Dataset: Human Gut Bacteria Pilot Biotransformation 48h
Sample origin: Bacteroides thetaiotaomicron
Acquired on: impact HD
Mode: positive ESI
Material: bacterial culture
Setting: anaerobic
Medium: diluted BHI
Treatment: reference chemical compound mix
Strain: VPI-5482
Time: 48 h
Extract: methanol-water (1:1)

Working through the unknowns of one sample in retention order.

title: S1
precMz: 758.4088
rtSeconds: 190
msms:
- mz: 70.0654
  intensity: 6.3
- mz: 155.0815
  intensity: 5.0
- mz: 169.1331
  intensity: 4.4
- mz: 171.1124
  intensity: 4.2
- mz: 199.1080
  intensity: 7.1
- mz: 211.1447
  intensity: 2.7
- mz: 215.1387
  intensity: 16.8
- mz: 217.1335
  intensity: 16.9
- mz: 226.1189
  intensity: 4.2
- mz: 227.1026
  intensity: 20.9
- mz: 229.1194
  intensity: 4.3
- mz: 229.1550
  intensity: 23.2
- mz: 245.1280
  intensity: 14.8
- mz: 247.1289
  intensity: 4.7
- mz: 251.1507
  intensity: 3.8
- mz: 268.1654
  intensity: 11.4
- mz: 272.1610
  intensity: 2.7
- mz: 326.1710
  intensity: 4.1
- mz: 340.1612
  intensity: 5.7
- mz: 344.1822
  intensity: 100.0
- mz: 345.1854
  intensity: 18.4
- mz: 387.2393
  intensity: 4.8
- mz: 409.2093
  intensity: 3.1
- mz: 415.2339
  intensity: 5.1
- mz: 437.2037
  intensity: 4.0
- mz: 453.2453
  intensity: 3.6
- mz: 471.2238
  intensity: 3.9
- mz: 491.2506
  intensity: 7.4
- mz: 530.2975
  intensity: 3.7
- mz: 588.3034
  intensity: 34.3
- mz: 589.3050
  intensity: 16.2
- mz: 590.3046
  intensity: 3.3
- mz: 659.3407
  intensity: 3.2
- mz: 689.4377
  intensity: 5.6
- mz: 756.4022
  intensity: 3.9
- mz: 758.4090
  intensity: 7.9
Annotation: C37H56N7O10+; most likely C37H55N7O10 as [M+H]+. No structure assigned. Likely class: Carboxylic acids and derivatives.
Chance of each structure for C37H55N7O10 [M+H]+: CC(NC(=O)C(N)C(C)C)C(=O)N1CCCC1C(=O)NC(Cc1ccccc1)C(=O)N1CCCC1C(=O)NC(CCC(=O)O)C(=O)NC(C(=O)O)C(C)C (in silico), p=22%; other, p=78%
Annotated peaks: m/z 70.0654 C4H8N+; m/z 155.0815 C7H11N2O2+; m/z 169.1331 C9H17N2O+; m/z 171.1124 C8H15N2O2+; m/z 199.1080 C9H15N2O3+; m/z 215.1387 C10H19N2O3+; m/z 217.1335 C13H17N2O+; m/z 226.1189 C10H16N3O3+; m/z 227.1026 C10H15N2O4+; m/z 229.1194 C11H13N6+; m/z 229.1550 C11H21N2O3+; m/z 245.1280 C14H17N2O2+; m/z 268.1654 C13H22N3O3+; m/z 340.1612 C14H22N5O5+; m/z 387.2393 C21H31N4O3+; m/z 491.2506 C24H35N4O7+

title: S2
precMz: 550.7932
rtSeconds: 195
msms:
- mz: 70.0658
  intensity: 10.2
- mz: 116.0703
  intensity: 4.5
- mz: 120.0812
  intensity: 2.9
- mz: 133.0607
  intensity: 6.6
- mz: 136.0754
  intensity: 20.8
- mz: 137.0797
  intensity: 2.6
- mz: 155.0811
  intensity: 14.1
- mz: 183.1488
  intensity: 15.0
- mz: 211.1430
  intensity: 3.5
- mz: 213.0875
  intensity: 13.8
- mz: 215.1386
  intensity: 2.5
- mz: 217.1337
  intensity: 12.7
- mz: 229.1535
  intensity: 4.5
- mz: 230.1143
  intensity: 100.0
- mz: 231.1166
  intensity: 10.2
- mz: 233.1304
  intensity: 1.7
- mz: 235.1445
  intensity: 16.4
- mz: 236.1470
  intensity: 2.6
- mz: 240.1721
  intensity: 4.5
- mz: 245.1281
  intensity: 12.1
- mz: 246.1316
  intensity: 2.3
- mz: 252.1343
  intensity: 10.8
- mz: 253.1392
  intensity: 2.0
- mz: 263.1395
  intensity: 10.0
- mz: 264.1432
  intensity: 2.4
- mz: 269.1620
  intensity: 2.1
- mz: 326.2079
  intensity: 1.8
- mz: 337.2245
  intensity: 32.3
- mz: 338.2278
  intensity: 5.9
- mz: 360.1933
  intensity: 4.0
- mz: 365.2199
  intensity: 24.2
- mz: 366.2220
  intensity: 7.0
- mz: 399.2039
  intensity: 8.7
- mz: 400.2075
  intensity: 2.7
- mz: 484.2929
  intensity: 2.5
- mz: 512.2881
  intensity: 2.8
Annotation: Small ions: 155.0811 C7H11N2O2+, 136.0754 C8H10NO+. Possible markers: 136.0754 (tyrosine immonium). Formula: undetermined. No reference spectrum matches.

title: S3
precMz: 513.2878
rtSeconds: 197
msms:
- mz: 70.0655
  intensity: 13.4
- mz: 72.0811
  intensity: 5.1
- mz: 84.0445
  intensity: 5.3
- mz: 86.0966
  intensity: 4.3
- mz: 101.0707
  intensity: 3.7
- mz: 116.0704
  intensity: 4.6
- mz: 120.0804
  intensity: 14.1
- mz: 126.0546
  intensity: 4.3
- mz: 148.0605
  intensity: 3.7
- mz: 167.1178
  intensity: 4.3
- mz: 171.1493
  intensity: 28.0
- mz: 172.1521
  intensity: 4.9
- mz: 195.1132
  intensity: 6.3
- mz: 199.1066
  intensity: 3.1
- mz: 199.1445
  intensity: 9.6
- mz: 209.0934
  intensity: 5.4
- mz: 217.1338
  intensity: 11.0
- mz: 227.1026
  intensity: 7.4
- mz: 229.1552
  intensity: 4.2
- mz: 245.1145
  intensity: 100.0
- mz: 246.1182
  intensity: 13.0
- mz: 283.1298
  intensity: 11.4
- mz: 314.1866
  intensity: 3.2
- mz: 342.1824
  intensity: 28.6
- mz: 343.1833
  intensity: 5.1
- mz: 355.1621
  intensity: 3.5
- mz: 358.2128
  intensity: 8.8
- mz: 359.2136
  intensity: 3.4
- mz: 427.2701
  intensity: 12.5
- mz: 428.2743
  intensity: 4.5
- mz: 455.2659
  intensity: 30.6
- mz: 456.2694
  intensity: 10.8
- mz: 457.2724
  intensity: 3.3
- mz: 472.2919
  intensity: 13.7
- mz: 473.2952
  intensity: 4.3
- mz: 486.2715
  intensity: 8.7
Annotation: Small ions: 171.1493 C9H19N2O+, 120.0804 C8H10N+, 84.0445 C4H6NO+, 72.0811 C4H10N+, 70.0655 C4H8N+. Formula: undetermined. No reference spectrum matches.

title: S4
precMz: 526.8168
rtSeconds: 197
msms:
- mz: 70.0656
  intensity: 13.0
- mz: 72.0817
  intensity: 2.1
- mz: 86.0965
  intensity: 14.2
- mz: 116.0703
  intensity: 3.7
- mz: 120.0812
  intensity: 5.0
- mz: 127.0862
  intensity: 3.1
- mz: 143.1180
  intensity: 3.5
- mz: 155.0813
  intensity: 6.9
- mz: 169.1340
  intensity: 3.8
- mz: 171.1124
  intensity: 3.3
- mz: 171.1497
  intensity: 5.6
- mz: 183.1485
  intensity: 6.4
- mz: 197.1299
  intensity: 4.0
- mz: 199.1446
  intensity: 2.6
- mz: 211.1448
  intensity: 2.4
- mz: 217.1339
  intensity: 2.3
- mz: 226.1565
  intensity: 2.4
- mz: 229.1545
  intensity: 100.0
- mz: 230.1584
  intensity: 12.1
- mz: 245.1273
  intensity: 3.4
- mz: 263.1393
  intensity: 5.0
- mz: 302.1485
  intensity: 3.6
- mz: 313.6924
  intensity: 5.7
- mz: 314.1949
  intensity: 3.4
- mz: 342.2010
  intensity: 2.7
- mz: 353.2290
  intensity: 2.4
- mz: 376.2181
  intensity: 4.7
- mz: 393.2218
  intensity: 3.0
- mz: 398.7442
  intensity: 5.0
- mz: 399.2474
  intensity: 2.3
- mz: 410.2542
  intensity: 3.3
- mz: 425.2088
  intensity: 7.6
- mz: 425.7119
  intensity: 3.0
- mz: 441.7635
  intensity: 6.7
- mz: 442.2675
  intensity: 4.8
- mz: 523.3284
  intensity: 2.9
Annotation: Small ions: 171.1497 C9H19N2O+, 155.0813 C7H11N2O2+, 86.0965 C5H12N+, 70.0656 C4H8N+. Formula: undetermined. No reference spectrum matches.

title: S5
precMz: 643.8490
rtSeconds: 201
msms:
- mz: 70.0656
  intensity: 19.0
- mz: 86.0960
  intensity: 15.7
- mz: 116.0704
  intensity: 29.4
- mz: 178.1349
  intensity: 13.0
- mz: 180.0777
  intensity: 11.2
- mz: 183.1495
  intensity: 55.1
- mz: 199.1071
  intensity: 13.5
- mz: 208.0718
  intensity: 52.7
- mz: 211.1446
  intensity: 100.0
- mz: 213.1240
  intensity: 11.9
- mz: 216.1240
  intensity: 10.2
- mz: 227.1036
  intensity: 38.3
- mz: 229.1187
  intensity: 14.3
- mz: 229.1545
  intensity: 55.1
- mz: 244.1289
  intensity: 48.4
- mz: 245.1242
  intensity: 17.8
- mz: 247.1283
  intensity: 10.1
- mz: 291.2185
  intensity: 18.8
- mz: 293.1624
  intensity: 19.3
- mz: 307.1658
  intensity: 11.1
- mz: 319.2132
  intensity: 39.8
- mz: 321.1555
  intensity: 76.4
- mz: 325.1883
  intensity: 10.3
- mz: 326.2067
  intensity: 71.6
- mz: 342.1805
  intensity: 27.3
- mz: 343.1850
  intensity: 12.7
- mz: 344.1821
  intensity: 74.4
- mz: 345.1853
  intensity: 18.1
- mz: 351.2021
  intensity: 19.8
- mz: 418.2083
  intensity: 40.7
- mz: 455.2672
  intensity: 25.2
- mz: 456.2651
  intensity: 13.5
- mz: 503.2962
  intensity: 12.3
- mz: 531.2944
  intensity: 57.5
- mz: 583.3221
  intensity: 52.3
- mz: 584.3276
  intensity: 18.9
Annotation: Small ions: 116.0704 C5H10NO2+, 86.0960 C5H12N+, 70.0656 C4H8N+. Possible markers: 86.0960 (leucine or isoleucine immonium), 70.0656 (proline immonium). Formula: undetermined. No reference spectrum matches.

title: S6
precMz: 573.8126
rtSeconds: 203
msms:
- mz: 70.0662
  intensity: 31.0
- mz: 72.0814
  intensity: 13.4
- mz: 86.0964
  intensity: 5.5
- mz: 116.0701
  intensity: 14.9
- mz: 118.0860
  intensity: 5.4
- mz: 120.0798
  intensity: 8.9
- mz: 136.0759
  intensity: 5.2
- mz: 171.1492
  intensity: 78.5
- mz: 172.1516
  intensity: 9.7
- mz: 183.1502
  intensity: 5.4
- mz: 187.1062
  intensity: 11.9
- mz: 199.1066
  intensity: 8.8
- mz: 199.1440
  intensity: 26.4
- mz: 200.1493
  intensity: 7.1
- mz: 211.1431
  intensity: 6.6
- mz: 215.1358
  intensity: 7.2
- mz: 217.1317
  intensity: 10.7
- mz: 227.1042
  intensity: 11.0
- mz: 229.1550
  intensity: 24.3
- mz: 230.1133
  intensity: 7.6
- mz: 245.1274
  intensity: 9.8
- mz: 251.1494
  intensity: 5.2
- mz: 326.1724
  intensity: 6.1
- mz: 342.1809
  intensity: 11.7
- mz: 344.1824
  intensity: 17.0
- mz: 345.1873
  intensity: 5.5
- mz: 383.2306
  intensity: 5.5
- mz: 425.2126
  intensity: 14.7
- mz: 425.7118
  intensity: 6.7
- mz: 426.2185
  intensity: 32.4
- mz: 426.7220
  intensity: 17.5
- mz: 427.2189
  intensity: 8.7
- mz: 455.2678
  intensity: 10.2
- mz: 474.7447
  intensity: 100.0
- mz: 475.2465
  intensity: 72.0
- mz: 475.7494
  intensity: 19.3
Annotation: Small ions: 171.1492 C9H19N2O+, 136.0759 C8H10NO+, 118.0860 C5H12NO2+, 116.0701 C5H10NO2+, 86.0964 C5H12N+. Formula: undetermined. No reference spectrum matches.

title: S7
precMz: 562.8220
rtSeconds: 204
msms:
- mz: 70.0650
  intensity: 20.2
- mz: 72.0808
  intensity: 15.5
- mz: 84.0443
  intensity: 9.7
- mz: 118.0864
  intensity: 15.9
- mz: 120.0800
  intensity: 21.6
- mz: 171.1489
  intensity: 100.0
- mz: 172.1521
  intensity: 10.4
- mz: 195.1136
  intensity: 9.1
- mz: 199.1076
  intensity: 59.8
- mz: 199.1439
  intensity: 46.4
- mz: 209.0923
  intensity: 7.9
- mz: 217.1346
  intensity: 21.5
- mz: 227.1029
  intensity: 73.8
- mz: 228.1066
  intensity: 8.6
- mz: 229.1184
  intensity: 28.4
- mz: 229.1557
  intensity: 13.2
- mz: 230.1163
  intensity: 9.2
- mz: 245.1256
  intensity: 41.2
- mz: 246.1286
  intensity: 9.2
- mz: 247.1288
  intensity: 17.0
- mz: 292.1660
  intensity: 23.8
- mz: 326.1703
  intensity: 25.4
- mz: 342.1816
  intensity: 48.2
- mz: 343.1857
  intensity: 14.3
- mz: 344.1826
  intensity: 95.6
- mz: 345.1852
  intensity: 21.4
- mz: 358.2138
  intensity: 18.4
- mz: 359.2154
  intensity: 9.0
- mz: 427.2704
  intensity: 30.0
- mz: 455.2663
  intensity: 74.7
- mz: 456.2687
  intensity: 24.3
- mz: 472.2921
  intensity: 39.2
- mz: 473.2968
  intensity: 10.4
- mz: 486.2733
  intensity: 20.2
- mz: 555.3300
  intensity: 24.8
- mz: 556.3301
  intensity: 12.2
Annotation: Small ions: 171.1489 C9H19N2O+, 120.0800 C8H10N+, 118.0864 C5H12NO2+, 84.0443 C4H6NO+, 72.0808 C4H10N+, 70.0650 C4H8N+. Possible markers: 120.0800 (phenylalanine immonium), 70.0650 (proline immonium). Formula: undetermined. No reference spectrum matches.

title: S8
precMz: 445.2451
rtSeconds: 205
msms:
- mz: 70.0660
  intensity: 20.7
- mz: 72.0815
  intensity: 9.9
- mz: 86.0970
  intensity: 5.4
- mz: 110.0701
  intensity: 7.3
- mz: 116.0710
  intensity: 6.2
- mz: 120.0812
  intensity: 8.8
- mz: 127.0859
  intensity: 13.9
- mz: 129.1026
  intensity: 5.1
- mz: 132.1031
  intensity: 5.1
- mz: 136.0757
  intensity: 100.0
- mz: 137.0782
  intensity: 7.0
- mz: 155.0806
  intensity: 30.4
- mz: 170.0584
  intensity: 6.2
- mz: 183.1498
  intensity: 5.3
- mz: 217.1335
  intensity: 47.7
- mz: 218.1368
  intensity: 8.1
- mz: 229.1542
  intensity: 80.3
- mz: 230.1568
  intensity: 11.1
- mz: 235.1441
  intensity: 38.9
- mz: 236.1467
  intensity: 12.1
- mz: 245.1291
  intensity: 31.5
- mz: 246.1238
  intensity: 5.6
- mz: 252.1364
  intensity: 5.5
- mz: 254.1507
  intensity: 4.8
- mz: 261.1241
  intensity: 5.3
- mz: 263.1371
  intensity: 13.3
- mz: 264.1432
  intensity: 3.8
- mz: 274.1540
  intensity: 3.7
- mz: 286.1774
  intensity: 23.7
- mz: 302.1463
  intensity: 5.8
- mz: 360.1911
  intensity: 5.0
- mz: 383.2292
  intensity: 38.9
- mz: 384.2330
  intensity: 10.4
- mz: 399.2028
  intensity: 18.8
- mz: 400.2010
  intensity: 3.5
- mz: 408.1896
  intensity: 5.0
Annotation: Mass differences fit C2H6O to 399.2028. Small ions: 136.0757 C8H10NO+, 129.1026 C6H13N2O+, 120.0812 C8H10N+, 116.0710 C5H10NO2+. Possible markers: 136.0757 (tyrosine immonium). Formula: undetermined. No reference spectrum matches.
